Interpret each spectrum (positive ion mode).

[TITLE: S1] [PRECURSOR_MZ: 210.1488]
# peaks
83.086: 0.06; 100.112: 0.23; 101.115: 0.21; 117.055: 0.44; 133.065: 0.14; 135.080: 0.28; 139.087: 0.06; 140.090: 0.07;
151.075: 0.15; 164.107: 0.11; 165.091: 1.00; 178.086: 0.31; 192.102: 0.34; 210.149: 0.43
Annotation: Likely formula C12H19NO2 ([M+H]+, ion C12H20NO2+). (p = 0.90). Eluted at 2.7 min.
Ranked candidates for C12H19NO2 [M+H]+: 0.46 2,5-Dimethoxy-4-methylamphetamine, COc1cc(CC(C)N)c(OC)cc1C; 0.54 something else
Assigned peaks: 210.149: C12H20NO2+ (precursor); 165.091: C10H13O2+ (C2H7N lost); 164.107: C10H14NO+ (C2H6O lost); 151.075: C9H11O2+ (C3H9N lost); 135.080: C9H11O+ (C3H9NO lost); 133.065: C9H9O+ (C3H11NO lost); 100.112: C6H14N+ (C6H6O2 lost); 83.086: C6H11+ (C6H9NO2 lost)

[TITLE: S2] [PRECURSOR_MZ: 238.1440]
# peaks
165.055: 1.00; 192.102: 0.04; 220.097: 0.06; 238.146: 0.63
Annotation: Ranked ion formulas (unconfirmed): C13H20NO3+ 0.89. The first would be C13H19NO3 as [M+H]+. Under C13H20NO3+: fragment formulas: 192.102 C11H14NO2+, 165.055 C9H9O3+. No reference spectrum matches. Eluted at 2.8 min.

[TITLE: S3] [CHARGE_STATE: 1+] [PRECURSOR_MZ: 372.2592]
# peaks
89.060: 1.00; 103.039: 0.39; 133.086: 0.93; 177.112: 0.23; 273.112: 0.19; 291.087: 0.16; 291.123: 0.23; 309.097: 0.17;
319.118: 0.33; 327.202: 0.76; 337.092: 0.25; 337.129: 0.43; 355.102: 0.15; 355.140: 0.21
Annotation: Likely formula C16H34O8 ([M+NH4]+, ion C16H38NO8+). Likely class: Organooxygen compounds. This scan alone may not settle the call. (p = 0.88). Eluted at 3.2 min.
Assigned peaks: 327.202: C14H31O8+ (C2H7N lost); 177.112: C8H17O4+ (C8H21NO4 lost); 133.086: C6H13O3+; 103.039: C4H7O3+; 89.060: C4H9O2+

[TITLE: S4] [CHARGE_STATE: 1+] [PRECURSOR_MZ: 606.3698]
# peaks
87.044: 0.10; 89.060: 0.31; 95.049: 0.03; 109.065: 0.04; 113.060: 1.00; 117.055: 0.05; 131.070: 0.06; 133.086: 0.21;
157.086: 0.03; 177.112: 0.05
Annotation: Likely formula C26H52O14 ([M+NH4]+, ion C26H56NO14+). This scan alone may not settle the call. (p = 0.92). Eluted at 4.9 min.
Ranked candidates for C26H52O14 [M+NH4]+: 0.21 CC(=O)OCCOCCOCCOCCOCCOCCOCCOCCOCCOCCOCCOCCO (in silico); 0.79 something else
Assigned peaks: 177.112: C8H17O4+; 133.086: C6H13O3+; 131.070: C6H11O3+; 117.055: C5H9O3+; 113.060: C6H9O2+; 89.060: C4H9O2+; 87.044: C4H7O2+

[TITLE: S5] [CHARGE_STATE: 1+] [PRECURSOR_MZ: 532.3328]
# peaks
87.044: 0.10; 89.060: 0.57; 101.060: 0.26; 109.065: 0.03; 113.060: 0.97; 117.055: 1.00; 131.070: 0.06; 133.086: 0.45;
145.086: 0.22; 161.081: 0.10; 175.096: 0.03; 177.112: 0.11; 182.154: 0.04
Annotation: Likely formula C23H46O12 ([M+NH4]+, ion C23H50NO12+). (p = 0.87). Eluted at 5.4 min.
Ranked candidates for C23H46O12 [M+NH4]+: 0.04 COC(=O)CCCOCCOCCOCCOCCOCCOCCOCCOCCOCCO (in silico); 0.04 CCOC(=O)CCOCCOCCOCCOCCOCCOCCOCCOCCOCCO; 0.03 OCCOCCOCCOCCOCCOCCOCCOCCOCCOCCOCC1CO1; 0.89 something else
Assigned peaks: 182.154: C11H20NO+; 177.112: C8H17O4+; 161.081: C7H13O4+; 145.086: C7H13O3+; 133.086: C6H13O3+; 131.070: C6H11O3+; 117.055: C5H9O3+; 113.060: C6H9O2+; 101.060: C5H9O2+; 89.060: C4H9O2+; 87.044: C4H7O2+

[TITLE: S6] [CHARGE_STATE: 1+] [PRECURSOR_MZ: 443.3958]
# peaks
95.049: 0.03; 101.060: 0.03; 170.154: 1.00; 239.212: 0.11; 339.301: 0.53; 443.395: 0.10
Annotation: By mass alone: 170.154 C10H20NO+. Ranked ion formulas (unconfirmed): C24H51N4O3+ 0.21. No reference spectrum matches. Eluted at 7.2 min.

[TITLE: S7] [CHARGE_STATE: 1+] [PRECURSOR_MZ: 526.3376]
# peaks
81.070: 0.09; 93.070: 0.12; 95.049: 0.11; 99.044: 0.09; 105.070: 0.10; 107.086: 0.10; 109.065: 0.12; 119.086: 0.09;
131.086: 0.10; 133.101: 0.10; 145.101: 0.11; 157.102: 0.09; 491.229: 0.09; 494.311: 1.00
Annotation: Tentative composition C28H48NO8+. (p = 0.83). Eluted at 7.9 min.
Assigned peaks: 494.311: C27H44NO7+ (CH4O lost); 157.102: C12H13+; 145.101: C11H13+; 133.101: C10H13+; 131.086: C10H11+; 119.086: C9H11+; 109.065: C7H9O+; 107.086: C8H11+; 105.070: C8H9+; 99.044: C5H7O2+; 95.049: C6H7O+; 93.070: C7H9+; 81.070: C6H9+

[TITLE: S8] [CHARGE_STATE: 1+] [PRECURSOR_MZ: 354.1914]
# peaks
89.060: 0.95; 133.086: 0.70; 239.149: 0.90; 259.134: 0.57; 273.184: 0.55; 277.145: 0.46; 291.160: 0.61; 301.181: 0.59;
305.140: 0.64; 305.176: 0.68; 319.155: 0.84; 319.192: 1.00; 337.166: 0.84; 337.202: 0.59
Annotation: Tentative composition C18H28NO6+. (p = 0.61). Eluted at 8.4 min.
Assigned peaks: 337.166: C18H25O6+ (NH3 lost); 319.155: C18H23O5+ (H2O + NH3 lost); 291.160: C17H23O4+ (CH5NO2 lost); 259.134: C16H19O3+ (C2H9NO3 lost); 239.149: C10H23O6+ (C8H5N lost); 133.086: C6H13O3+; 89.060: C4H9O2+

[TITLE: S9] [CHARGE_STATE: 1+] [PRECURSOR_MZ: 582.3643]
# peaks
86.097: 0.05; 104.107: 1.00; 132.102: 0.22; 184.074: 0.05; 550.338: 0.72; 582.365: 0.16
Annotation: Tentative composition C31H52NO9+. Another ion of the same compound would help confirm this. (p = 0.90). Eluted at 8.7 min.
Assigned peaks: 582.365: C31H52NO9+ (precursor); 550.338: C30H48NO8+ (CH4O lost); 132.102: C6H14NO2+; 104.107: C5H14NO+; 86.097: C5H12N+

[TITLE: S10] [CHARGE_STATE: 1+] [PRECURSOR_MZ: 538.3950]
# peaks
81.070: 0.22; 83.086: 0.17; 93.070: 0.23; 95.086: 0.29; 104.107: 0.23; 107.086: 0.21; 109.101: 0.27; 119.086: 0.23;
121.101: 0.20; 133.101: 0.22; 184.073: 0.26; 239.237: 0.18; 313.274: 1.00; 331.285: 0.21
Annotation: Ranked ion formulas (unconfirmed): C27H56NO9+ 0.79. Under C27H56NO9+: main product ions: 331.285 C19H39O4+, 313.274 C19H37O3+, 239.237 C16H31O+, 133.101 C10H13+, 121.101 C9H13+, 119.086 C9H11+, 109.101 C8H13+, 107.086 C8H11+, 95.086 C7H11+, 93.070 C7H9+, 83.086 C6H11+, 81.070 C6H9+. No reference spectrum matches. Eluted at 10.4 min.

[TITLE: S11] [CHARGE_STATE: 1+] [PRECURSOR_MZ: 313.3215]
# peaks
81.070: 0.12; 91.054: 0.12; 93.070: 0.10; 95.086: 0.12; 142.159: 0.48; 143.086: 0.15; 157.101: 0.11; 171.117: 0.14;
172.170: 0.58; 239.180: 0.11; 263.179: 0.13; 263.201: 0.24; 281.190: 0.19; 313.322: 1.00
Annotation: Likely formula C19H40N2O ([M+H]+, ion C19H41N2O+). Likely class: Carboxylic acids and derivatives. This scan alone may not settle the call. (p = 0.93). Eluted at 10.5 min.
Assigned peaks: 313.322: C19H41N2O+ (precursor); 172.170: C10H22NO+ (C9H19N lost); 142.159: C9H20N+ (C10H21NO lost); 95.086: C7H11+; 93.070: C7H9+; 91.054: C7H7+; 81.070: C6H9+

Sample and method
Source given for the study: Ocean Environmental Samples
MS platform: Q Exactive
Run details: method: Q Exactive
Study: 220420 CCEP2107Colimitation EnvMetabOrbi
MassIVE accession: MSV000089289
